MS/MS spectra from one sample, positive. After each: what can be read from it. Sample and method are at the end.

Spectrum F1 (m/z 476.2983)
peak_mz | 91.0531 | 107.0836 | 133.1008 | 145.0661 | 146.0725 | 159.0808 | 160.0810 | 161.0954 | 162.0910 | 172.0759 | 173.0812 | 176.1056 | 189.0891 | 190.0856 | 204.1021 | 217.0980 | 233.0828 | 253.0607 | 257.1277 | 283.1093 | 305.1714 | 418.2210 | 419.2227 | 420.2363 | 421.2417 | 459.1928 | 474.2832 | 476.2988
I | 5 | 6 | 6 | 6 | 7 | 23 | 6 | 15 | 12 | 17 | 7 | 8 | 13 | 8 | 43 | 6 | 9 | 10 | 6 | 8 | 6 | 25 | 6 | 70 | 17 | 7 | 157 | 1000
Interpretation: Ion formula probably C25H43NNaO6+. This scan alone may not settle the call. Estimated probability 0.74. It comes off at 5.9 min.
Assigned peaks: 133.1008 C10H13+; 159.0808 C11H11O+; 161.0954 C11H13O+; 162.0910 C10H12NO+; 172.0759 C11H10NO+; 176.1056 C11H14NO+; 189.0891 C10H14NaO2+; 190.0856 C11H12NO2+; 204.1021 C12H14NO2+; 305.1714 C16H26NaO4+; 418.2210 C21H33NNaO6+ (C4H10 lost); 420.2363 C21H35NNaO6+ (C4H8 lost); 476.2988 C25H43NNaO6+ (precursor)

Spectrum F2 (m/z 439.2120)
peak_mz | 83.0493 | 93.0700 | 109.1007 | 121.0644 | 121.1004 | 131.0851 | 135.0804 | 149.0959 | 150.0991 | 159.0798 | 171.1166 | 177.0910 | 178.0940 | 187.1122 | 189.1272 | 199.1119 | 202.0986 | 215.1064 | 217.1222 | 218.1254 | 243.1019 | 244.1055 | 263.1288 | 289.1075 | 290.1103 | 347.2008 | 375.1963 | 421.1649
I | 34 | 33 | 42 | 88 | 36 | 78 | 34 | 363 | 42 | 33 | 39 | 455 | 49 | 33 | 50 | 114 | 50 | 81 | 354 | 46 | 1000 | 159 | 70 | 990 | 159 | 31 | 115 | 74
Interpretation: Likely formula C26H30O6 ([M+H]+, ion C26H31O6+). Estimated probability 0.87. It comes off at 5.1 min.
Assigned peaks: 109.1007 C8H13+; 121.0644 C8H9O+; 131.0851 C10H11+; 149.0959 C10H13O+; 177.0910 C11H13O2+; 189.1272 C13H17O+; 199.1119 C14H15O+; 215.1064 C14H15O2+; 217.1222 C14H17O2+; 243.1019 C15H15O3+; 289.1075 C16H17O5+; 375.1963 C25H27O3+ (CH2O2 + H2O lost)

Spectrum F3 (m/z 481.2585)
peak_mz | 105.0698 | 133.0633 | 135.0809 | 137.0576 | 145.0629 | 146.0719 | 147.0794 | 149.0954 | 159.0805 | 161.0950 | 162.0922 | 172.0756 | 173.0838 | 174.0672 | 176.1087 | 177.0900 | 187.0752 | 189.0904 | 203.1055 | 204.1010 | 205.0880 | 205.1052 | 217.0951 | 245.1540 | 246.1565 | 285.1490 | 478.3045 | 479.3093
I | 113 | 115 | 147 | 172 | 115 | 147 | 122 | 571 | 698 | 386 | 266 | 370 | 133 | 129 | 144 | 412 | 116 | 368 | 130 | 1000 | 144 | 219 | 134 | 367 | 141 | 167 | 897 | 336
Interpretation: Low-mass fragments fit 135.0809 C9H11O+, 105.0698 C8H9+. It comes off at 5.9 min.

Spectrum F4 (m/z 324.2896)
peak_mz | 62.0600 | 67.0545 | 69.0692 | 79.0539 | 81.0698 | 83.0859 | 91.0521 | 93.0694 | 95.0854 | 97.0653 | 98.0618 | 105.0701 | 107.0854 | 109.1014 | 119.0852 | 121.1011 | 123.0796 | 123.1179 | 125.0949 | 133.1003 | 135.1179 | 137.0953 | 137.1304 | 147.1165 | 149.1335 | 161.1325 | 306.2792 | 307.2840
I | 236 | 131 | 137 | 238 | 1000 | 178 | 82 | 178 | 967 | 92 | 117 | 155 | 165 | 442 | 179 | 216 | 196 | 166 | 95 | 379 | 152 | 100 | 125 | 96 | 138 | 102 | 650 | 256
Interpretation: Likely formula C20H37NO2 ([M+H]+, ion C20H38NO2+). Estimated probability 0.96. It comes off at 5.5 min.
Assigned peaks: 62.0600 C2H8NO+; 67.0545 C5H7+; 69.0692 C5H9+; 79.0539 C6H7+; 81.0698 C6H9+; 83.0859 C6H11+; 93.0694 C7H9+; 95.0854 C7H11+; 97.0653 C6H9O+; 105.0701 C8H9+; 107.0854 C8H11+; 109.1014 C8H13+; 119.0852 C9H11+; 121.1011 C9H13+; 123.0796 C8H11O+; 125.0949 C8H13O+; 133.1003 C10H13+; 137.0953 C9H13O+; 147.1165 C11H15+; 161.1325 C12H17+; 306.2792 C20H36NO+ (H2O lost)

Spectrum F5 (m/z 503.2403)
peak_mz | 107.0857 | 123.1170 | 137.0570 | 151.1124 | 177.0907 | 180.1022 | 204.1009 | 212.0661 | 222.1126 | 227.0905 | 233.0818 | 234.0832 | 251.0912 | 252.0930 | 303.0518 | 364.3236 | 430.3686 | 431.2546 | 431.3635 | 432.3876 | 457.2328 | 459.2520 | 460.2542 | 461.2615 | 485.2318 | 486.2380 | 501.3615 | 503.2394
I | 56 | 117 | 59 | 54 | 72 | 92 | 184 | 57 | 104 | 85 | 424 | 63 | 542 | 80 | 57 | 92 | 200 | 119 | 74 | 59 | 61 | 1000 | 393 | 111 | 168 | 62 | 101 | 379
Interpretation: Low-mass fragments fit 123.1170 C9H15+, 107.0857 C8H11+. Formula candidates: C23H39N2O8S+ 0.11. It comes off at 5.9 min.

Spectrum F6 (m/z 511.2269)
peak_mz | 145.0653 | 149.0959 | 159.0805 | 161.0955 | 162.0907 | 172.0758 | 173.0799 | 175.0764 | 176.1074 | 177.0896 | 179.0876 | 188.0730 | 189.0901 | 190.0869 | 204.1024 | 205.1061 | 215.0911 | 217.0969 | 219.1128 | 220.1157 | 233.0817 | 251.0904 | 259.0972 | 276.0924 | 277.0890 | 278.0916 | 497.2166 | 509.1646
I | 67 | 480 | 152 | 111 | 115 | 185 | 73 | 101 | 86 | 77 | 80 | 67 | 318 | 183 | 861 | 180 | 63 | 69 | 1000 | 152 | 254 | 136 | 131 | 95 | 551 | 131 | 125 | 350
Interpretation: Low-mass fragments fit 149.0959 C10H13O+. It comes off at 5.5 min.

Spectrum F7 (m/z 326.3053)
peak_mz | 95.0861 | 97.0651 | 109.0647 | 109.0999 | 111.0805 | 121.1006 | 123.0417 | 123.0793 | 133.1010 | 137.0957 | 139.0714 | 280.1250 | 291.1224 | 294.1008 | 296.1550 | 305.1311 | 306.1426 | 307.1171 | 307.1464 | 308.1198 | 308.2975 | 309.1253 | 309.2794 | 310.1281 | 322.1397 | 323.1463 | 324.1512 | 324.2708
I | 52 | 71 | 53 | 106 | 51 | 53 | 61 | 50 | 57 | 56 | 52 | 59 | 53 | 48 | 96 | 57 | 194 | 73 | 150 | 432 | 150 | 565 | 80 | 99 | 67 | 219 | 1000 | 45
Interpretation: Ion formula probably C20H40NO2+. Some main peaks are unassigned, so the spectrum may be mixed. It comes off at 5.8 min.

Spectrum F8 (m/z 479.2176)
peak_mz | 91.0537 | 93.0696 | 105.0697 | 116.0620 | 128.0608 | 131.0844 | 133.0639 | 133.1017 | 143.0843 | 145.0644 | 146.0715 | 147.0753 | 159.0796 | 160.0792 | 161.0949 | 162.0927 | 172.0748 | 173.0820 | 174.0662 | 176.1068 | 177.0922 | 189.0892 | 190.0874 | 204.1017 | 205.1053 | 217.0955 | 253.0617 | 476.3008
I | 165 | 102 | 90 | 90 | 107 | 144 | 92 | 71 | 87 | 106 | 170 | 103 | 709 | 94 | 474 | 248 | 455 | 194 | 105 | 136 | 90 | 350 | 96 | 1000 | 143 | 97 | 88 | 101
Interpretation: Low-mass fragments fit 147.0753 C5H11N2O3+, 143.0843 C11H11+, 133.1017 C10H13+, 131.0844 C10H11+, 105.0697 C8H9+, 93.0696 C7H9+, 91.0537 C7H7+. Often a marker: 91.0537 (benzyl or tropylium); isomers are possible. It comes off at 5.9 min.

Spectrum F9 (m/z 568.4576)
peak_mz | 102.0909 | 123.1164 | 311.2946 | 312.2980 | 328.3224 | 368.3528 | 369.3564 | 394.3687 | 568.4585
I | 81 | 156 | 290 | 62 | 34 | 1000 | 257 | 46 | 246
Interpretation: Likely formula C33H61NO6 ([M+H]+, ion C33H62NO6+). Estimated probability 0.85. It comes off at 5.6 min.
Assigned peaks: 102.0909 C5H12NO+; 123.1164 C9H15+; 311.2946 C20H39O2+; 368.3528 C23H46NO2+; 394.3687 C25H48NO2+; 568.4585 C33H62NO6+ (precursor)
Structure candidates for C33H61NO6 [M+H]+, most likely first: CCCCCCCCCCCCCCCCCC(=O)OCCN1C(C)(C)CC(OC(=O)CCC(=O)O)CC1(C)C (in silico), p=21%; something else, p=79%

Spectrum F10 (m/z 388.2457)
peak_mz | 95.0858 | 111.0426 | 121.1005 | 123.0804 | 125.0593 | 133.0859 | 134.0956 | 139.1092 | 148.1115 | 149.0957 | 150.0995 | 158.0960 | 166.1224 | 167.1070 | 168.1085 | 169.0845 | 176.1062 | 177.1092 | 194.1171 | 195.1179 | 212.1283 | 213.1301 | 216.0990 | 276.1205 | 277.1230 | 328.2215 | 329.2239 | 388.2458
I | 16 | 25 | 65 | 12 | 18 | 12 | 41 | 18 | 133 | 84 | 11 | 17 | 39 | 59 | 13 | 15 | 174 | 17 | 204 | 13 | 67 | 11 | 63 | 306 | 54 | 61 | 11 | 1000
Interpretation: Low-mass fragments fit 167.1070 C10H15O2+, 166.1224 C10H16NO+, 158.0960 C11H12N+, 148.1115 C10H14N+, 134.0956 C9H12N+, 121.1005 C9H13+, 95.0858 C7H11+. It comes off at 5.8 min.

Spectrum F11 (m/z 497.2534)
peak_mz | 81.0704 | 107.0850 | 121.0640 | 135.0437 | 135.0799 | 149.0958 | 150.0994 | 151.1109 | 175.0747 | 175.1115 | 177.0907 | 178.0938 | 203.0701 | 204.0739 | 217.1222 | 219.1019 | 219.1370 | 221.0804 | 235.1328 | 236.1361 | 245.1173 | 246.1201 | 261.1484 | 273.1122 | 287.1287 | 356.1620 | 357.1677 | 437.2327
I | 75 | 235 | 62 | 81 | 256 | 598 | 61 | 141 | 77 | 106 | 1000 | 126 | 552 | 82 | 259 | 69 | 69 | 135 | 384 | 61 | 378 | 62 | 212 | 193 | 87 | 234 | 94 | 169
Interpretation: Ion formula probably C29H37O7+. Estimated probability 0.78. It comes off at 5.3 min.
Assigned peaks: 81.0704 C6H9+; 107.0850 C8H11+; 121.0640 C8H9O+; 135.0437 C8H7O2+; 135.0799 C9H11O+; 149.0958 C10H13O+; 151.1109 C10H15O+; 175.0747 C11H11O2+; 175.1115 C12H15O+; 177.0907 C11H13O2+; 203.0701 C12H11O3+; 217.1222 C14H17O2+; 219.1019 C13H15O3+; 219.1370 C14H19O2+; 221.0804 C12H13O4+; 235.1328 C14H19O3+; 245.1173 C15H17O3+; 261.1484 C16H21O3+; 273.1122 C16H17O4+; 287.1287 C17H19O4+; 356.1620 C21H24O5+•; 437.2327 C27H33O5+ (C2H4O2 lost)

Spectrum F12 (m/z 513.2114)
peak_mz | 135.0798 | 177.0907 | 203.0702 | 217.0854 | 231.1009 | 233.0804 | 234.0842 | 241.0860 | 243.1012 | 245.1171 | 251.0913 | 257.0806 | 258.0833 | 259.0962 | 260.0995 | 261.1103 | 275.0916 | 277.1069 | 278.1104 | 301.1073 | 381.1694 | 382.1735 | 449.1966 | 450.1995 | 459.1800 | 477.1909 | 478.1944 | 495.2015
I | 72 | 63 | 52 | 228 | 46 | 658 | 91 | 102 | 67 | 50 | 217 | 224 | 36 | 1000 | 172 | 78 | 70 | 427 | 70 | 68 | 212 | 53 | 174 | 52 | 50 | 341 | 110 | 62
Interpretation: Tentatively Citrifuran D, CCC=CC=CC1(C)OC(CC2CC3OC(C)C(C)c4c(C)c(O)c(C(=O)O)c(c43)O2)=C(C(=O)O)C1=O or a related isomer (C28H32O9, [M+H]+). Estimated probability 0.50. It comes off at 5.2 min.
Assigned peaks: 135.0798 C9H11O+; 177.0907 C11H13O2+; 203.0702 C12H11O3+; 217.0854 C13H13O3+; 231.1009 C14H15O3+; 233.0804 C13H13O4+; 241.0860 C15H13O3+; 243.1012 C15H15O3+; 245.1171 C15H17O3+; 251.0913 C13H15O5+; 257.0806 C15H13O4+; 259.0962 C15H15O4+; 261.1103 C15H17O4+; 275.0916 C15H15O5+; 277.1069 C15H17O5+; 301.1073 C17H17O5+; 381.1694 C23H25O5+; 449.1966 C27H29O6+ (CH2O2 + H2O lost); 459.1800 C28H27O6+ (3 H2O lost); 477.1909 C28H29O7+ (2 H2O lost); 495.2015 C28H31O8+ (H2O lost)
Structure candidates for C28H32O9 [M+H]+, most likely first: Citrifuran D, CCC=CC=CC1(C)OC(CC2CC3OC(C)C(C)c4c(C)c(O)c(C(=O)O)c(c43)O2)=C(C(=O)O)C1=O, p=38%; something else, p=62%

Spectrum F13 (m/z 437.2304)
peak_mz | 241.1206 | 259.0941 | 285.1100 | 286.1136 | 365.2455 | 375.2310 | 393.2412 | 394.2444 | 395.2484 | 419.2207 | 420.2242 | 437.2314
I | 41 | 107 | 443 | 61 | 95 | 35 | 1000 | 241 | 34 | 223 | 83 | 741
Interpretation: Losses from the precursor: H2O to 419.2207, CO2 to 393.2412. It comes off at 5.7 min.

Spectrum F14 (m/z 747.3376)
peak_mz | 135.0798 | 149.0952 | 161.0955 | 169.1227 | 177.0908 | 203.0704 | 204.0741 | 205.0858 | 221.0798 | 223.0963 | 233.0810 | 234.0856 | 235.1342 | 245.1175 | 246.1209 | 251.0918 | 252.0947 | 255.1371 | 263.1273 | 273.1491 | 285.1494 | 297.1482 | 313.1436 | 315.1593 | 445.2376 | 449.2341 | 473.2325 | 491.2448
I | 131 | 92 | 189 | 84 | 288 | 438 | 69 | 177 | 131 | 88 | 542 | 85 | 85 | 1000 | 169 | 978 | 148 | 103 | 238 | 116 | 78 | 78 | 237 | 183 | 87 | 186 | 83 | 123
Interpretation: Low-mass fragments fit 169.1227 C10H17O2+. It comes off at 5.7 min.

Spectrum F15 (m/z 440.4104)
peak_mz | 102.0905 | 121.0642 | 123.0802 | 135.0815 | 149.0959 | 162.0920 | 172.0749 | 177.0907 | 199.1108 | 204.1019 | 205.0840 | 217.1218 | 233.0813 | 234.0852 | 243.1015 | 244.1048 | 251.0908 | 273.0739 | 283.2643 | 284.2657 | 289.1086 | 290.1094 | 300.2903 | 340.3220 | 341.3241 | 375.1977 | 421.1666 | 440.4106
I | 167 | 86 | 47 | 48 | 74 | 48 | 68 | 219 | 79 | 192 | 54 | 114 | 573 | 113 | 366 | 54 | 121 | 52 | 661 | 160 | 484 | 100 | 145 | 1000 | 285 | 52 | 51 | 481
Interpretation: Ion formula probably C27H54NO3+. This scan alone may not settle the call. It comes off at 5.2 min.

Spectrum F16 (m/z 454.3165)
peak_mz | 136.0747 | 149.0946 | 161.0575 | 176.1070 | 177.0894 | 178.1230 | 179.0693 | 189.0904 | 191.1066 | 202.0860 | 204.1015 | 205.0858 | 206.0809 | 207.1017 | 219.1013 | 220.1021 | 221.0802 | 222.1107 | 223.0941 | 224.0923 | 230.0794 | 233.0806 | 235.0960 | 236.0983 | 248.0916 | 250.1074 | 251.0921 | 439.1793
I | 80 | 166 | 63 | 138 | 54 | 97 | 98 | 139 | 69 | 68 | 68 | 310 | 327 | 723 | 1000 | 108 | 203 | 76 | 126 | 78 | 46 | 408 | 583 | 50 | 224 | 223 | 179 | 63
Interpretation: Ion formula probably C25H44NO6+. Estimated probability 0.63. It comes off at 5.9 min.
Assigned peaks: 176.1070 C11H14NO+; 178.1230 C11H16NO+; 179.0693 C10H11O3+; 189.0904 C12H13O2+; 191.1066 C12H15O2+; 202.0860 C12H12NO2+; 204.1015 C12H14NO2+; 205.0858 C12H13O3+; 206.0809 C11H12NO3+; 207.1017 C12H15O3+; 219.1013 C13H15O3+; 221.0802 C12H13O4+; 222.1107 C12H16NO3+; 224.0923 C11H14NO4+; 230.0794 C13H12NO3+; 233.0806 C13H13O4+; 235.0960 C13H15O4+; 248.0916 C13H14NO4+

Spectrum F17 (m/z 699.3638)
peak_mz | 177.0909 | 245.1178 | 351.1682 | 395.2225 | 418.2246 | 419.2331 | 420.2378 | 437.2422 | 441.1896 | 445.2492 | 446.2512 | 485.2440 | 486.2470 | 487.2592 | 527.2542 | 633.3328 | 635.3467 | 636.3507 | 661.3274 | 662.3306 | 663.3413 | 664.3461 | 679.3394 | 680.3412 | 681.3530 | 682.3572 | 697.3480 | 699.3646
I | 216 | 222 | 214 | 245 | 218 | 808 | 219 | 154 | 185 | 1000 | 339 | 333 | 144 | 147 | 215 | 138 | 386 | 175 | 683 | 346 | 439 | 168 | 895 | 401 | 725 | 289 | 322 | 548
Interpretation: Losses from the precursor: H2O to 681.3530, 2 H2O to 663.3413, CH2O2 + H2O to 635.3467. Formula candidates: C41H51N2O8+ 0.35. It comes off at 5.7 min.

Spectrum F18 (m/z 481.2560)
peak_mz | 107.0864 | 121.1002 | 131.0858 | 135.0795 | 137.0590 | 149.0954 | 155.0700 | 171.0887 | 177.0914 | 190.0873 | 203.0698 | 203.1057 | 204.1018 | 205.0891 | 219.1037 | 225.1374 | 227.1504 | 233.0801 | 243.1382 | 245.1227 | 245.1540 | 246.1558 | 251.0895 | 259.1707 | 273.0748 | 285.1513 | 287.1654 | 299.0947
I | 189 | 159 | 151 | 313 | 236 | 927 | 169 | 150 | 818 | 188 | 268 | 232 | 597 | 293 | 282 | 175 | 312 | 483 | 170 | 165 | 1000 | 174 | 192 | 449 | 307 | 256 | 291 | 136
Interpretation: Low-mass fragments fit 155.0700 C8H11O3+, 131.0858 C10H11+, 121.1002 C9H13+. It comes off at 5.3 min.

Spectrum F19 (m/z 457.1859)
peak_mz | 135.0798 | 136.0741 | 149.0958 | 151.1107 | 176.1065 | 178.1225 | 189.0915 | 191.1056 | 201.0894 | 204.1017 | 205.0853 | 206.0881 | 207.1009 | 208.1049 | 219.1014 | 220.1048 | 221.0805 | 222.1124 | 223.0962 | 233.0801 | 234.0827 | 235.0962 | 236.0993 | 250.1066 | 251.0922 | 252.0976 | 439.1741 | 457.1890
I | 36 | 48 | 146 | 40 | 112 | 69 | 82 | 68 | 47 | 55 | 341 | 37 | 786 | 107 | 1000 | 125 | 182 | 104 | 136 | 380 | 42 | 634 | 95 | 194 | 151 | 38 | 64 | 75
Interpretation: Likely formula C25H28O8 ([M+H]+, ion C25H29O8+). Estimated probability 0.70. It comes off at 5.9 min.
Assigned peaks: 149.0958 C10H13O+; 189.0915 C12H13O2+; 191.1056 C12H15O2+; 201.0894 C13H13O2+; 205.0853 C12H13O3+; 207.1009 C12H15O3+; 219.1014 C13H15O3+; 221.0805 C12H13O4+; 223.0962 C12H15O4+; 233.0801 C13H13O4+; 235.0962 C13H15O4+; 251.0922 C13H15O5+; 439.1741 C25H27O7+ (H2O lost); 457.1890 C25H29O8+ (precursor)

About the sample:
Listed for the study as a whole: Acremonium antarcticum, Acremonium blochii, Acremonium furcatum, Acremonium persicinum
MS platform: impact HD
Preparation in this study: Fungi grown on Cheerios-based medium, extracted, analysed by LC-MS/MS on a Bruker impact HD QTOF.
Medium: Cheerios-based medium
Method: LC-MS/MS, Bruker impact HD
Data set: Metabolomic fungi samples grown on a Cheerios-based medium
Tags: Metabolomic, fungi, Microbes, Cheerios
